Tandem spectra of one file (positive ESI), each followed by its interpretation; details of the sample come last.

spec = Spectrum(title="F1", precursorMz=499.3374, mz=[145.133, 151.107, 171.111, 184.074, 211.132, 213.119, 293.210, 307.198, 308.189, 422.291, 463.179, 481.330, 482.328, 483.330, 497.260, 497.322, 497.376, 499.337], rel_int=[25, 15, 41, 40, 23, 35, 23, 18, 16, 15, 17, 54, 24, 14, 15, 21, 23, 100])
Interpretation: Low-mass fragments fit 151.107 C5H15N2O3+. No formula scored well. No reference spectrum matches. Retention time: 283 s.

spec = Spectrum(title="F2", precursorMz=313.2375, mz=[81.068, 85.101, 97.102, 113.094, 121.102, 139.112, 147.114, 149.095, 151.114, 165.126, 167.107, 169.123, 185.115, 271.225, 277.216, 295.226, 296.231, 313.235], rel_int=[9, 12, 8, 34, 12, 21, 7, 8, 7, 13, 17, 11, 15, 14, 28, 100, 20, 11], annotation=["", "C6H13+", "", "", "", "C9H15O+", "", "C10H13O+", "", "C11H17O+", "", "", "", "C16H31O3+ loss of C2H2O", "C18H29O2+ loss of 2 H2O", "C18H31O3+ loss of H2O", "", "C18H33O4+ precursor"])
Interpretation: Tentative composition C18H33O4+. Estimated probability 0.84. Retention time: 298 s.

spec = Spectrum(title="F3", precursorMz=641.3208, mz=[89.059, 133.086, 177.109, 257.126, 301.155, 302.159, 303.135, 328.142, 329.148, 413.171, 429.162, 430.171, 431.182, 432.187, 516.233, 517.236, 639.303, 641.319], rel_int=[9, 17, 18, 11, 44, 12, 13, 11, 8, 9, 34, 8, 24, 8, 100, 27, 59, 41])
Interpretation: Tentative formulas, best first: C38H45N2O7+ (score 0.52, explains 92%). Top candidate: [M+H]+ of C38H44N2O7. Under C38H45N2O7+: fragment formulas: 516.233 C31H34NO6+, 429.162 C22H25N2O7+, 329.148 C18H21N2O4+, 303.135 C21H19O2+, 301.155 C17H21N2O3+, 257.126 C15H17N2O2+. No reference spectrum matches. Retention time: 284 s.

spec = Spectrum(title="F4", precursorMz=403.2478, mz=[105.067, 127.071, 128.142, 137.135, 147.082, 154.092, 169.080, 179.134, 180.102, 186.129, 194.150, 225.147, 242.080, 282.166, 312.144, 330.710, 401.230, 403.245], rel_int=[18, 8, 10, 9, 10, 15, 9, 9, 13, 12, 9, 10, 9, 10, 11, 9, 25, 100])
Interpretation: Low-mass fragments fit 128.142 C8H18N+. No formula scored well. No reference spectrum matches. Retention time: 290 s.

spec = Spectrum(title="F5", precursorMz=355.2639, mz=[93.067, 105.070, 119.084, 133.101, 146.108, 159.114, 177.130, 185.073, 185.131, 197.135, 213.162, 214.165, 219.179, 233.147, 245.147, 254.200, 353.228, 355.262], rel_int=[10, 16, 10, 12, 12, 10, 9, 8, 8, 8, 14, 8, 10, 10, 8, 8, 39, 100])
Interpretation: Ion formula C24H35O2+; adduct and structure open. This scan alone may not settle the call. Retention time: 289 s.

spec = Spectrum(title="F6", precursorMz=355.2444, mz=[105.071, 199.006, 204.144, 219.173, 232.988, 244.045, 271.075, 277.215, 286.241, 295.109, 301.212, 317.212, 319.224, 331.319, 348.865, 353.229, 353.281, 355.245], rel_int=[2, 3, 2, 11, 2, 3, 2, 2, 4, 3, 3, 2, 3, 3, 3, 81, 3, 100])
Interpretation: Tentative composition C18H36NaO5+. Another ion of the same compound would help confirm this. Retention time: 295 s.

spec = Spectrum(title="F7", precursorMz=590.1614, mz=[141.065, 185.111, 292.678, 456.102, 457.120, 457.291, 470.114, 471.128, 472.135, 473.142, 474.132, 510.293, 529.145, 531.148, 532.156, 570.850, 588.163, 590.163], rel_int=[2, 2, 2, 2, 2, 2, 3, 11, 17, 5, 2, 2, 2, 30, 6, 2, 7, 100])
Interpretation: Low-mass fragments fit 141.065 C6H9N2O2+. Tentative formulas, best first: C26H28N3O13+ (score 0.10, explains 73%). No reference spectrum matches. Retention time: 300 s.

spec = Spectrum(title="F8", precursorMz=295.1901, mz=[83.011, 99.080, 107.085, 135.115, 137.060, 149.133, 150.090, 161.098, 181.121, 213.045, 231.175, 242.142, 249.185, 277.180, 277.216, 278.187, 281.916, 293.171], rel_int=[5, 10, 6, 9, 81, 5, 5, 7, 5, 5, 7, 5, 32, 100, 26, 10, 6, 5], annotation=["C4H3O2+", "C6H11O+", "C8H11+", "", "C8H9O2+", "", "", "", "C11H17O2+", "", "", "", "C16H25O2+ loss of CH2O2", "C17H25O3+ loss of H2O", "", "", "", ""])
Interpretation: Ion C17H27O4+, likely [M+H]+ of C17H26O4; structure open. Estimated probability 0.75. Retention time: 291 s.

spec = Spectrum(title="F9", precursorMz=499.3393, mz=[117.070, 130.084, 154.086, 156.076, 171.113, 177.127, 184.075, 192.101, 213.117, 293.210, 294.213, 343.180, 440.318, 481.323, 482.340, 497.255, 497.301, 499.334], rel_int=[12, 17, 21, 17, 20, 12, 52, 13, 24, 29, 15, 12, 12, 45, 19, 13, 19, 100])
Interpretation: Low-mass fragments fit 154.086 C8H12NO2+, 117.070 C9H9+. No formula scored well. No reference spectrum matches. Retention time: 282 s.

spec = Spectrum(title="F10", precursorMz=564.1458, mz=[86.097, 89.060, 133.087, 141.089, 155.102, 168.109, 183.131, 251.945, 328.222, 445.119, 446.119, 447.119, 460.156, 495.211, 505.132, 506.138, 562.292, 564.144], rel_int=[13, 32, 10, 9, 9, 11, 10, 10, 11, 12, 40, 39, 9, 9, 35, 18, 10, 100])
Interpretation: Low-mass fragments fit 89.060 C4H9O2+, 86.097 C5H12N+. Possible markers: 89.060 (polyethylene glycol unit), 86.097 (leucine or isoleucine immonium). No formula scored well. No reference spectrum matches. Retention time: 280 s.

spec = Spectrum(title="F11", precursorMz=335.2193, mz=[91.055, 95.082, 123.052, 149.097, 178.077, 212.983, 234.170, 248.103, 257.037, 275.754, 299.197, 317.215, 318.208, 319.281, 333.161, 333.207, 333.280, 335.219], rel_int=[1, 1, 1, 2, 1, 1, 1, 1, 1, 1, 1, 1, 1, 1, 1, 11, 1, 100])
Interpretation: Tentative composition C20H31O4+. This scan alone may not settle the call. Retention time: 309 s.

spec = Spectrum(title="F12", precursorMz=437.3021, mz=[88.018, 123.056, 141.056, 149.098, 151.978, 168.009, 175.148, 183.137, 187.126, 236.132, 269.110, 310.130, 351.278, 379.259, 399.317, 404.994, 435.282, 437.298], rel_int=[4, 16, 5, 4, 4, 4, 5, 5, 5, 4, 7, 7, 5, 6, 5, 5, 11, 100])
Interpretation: Tentative composition C27H42NaO3+. Another ion of the same compound would help confirm this. Retention time: 282 s.

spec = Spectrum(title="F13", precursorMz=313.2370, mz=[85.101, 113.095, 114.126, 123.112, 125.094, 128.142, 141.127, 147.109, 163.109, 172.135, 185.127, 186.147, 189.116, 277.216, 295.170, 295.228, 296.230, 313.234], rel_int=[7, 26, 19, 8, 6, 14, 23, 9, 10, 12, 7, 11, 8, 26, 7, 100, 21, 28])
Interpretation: Ion C18H33O4+, likely [M+H]+ of C18H32O4; structure open. Retention time: 279 s.

spec = Spectrum(title="F14", precursorMz=477.2280, mz=[175.153, 178.071, 210.128, 238.122, 247.173, 266.154, 267.157, 279.104, 375.190, 454.202, 458.326, 460.195, 474.267, 474.309, 475.192, 475.316, 475.349, 477.229], rel_int=[9, 10, 31, 12, 6, 100, 26, 8, 8, 7, 7, 16, 7, 7, 8, 10, 11, 49], annotation=["", "", "C15H16N+", "C16H16NO+", "", "C18H20NO+", "", "", "", "", "", "", "", "", "", "", "", "C29H34ClN2O2+ precursor"])
Interpretation: Tentatively Loperamide, CN(C)C(=O)C(CCN1CCC(O)(c2ccc(Cl)cc2)CC1)(c1ccccc1)c1ccccc1 (C29H33ClN2O2, [M+H]+). Estimated probability 0.56. Retention time: 294 s.
Ranked candidates for C29H33ClN2O2 [M+H]+: 0.56 Loperamide, CN(C)C(=O)C(CCN1CCC(O)(c2ccc(Cl)cc2)CC1)(c1ccccc1)c1ccccc1; 0.04 CN(C)C(=O)C(CCN1CCC(O)(c2ccccc2Cl)CC1)(c1ccccc1)c1ccccc1; 0.04 CN(C)C(=O)C(CCN1CCC(O)(Cl)CC1c1ccccc1)(c1ccccc1)c1ccccc1; 0.36 something else

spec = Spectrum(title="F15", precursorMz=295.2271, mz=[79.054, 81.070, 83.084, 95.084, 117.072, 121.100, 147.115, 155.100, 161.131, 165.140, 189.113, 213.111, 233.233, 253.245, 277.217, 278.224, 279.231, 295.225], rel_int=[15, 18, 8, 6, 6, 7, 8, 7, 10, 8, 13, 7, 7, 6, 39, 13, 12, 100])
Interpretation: Ion formula C18H31O3+; adduct and structure open. Retention time: 298 s.

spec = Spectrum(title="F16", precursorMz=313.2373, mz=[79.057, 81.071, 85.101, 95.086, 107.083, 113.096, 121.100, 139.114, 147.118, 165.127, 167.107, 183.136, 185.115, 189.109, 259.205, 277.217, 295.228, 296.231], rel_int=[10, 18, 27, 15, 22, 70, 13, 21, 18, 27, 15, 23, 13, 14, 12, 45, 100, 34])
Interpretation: Tentative composition C18H33O4+. Retention time: 298 s.

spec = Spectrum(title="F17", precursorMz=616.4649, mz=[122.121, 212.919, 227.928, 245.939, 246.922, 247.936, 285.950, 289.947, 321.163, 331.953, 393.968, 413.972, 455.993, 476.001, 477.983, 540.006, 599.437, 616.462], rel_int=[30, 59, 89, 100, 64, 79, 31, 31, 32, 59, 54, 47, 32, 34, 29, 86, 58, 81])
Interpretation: Tentative composition C30H66NO11+. This scan alone may not settle the call. Some main peaks are unassigned, so the spectrum may be mixed. Retention time: 306 s.

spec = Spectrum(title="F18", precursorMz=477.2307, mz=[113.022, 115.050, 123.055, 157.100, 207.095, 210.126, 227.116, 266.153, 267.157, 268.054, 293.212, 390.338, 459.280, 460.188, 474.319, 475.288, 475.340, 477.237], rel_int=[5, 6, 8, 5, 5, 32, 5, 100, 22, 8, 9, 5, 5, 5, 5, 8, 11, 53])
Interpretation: Low-mass fragments fit 157.100 C12H13+, 115.050 C4H7N2O2+. No formula scored well. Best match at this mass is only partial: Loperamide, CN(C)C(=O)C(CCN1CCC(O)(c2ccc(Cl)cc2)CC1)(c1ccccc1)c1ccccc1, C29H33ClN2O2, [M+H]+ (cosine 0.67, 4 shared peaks). Retention time: 293 s.

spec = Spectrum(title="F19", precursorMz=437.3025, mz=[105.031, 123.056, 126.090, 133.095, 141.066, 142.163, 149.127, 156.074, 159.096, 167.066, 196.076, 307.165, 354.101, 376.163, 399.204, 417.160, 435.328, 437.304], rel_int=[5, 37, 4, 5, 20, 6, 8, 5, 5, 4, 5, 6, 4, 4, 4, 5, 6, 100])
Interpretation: Tentative composition C27H42NaO3+. Another ion of the same compound would help confirm this. Retention time: 281 s.

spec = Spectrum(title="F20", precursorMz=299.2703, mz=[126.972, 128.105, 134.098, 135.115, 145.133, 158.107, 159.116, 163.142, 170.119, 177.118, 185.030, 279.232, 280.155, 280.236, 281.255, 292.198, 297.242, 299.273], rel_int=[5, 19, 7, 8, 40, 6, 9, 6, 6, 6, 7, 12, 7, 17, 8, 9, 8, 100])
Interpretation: Low-mass fragments fit 145.133 C7H17N2O+, 135.115 C10H15+. No formula scored well. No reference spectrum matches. Retention time: 304 s.

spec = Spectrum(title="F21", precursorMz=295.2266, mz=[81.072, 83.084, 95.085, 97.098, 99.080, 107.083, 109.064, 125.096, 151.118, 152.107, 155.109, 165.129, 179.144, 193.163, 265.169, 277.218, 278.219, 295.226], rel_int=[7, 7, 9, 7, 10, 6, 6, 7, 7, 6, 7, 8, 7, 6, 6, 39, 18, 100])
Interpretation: Ion formula C18H31O3+; adduct and structure open. Retention time: 297 s.

spec = Spectrum(title="F22", precursorMz=633.2551, mz=[87.044, 89.059, 102.068, 133.083, 146.092, 168.109, 177.113, 186.121, 205.097, 299.139, 300.145, 301.123, 301.154, 326.128, 335.189, 399.161, 429.162, 633.253], rel_int=[8, 14, 11, 16, 18, 13, 13, 8, 11, 55, 8, 14, 12, 9, 10, 7, 8, 100], annotation=["C4H7O2+", "", "", "", "C5H12N3O2+", "", "", "", "C11H13N2O2+", "C17H19N2O3+", "", "", "C17H21N2O3+", "C21H16N3O+", "C13H27N4O6+", "C17H25N3O8+•", "", "C33H37N4O9+ precursor"])
Interpretation: Tentative composition C33H37N4O9+. This spectrum alone may not be enough to confirm it. Estimated probability 0.64. Retention time: 291 s.

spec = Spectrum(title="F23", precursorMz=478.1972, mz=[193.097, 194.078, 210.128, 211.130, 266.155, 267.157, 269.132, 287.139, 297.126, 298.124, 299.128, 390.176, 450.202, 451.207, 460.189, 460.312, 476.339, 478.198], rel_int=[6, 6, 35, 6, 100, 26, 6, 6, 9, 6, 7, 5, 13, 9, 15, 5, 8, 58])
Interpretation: Tentative composition C26H28N3O6+. This scan alone may not settle the call. Retention time: 295 s.

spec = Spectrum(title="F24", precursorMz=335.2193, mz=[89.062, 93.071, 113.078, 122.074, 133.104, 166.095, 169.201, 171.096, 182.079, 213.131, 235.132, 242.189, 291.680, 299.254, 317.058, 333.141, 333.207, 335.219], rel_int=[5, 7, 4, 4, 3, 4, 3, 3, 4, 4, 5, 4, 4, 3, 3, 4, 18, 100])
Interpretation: Tentative composition C20H31O4+. This scan alone may not settle the call. Retention time: 308 s.

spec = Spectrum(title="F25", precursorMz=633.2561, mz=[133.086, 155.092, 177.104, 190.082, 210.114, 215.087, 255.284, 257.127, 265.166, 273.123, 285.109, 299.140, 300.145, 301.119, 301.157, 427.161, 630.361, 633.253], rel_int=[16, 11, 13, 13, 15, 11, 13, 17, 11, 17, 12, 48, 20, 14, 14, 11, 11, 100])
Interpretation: Low-mass fragments fit 133.086 C6H13O3+. Possible markers: 133.086 (polyethylene glycol unit). No formula scored well. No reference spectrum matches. Retention time: 282 s.

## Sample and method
Source: Homo sapiens
Instrument: maXis impact HD
Method: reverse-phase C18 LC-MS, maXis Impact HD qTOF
Material: stool (fecal swab)
Extract: 90% ethanol-water
Title: American Gut Phase 1 - Metabolomics
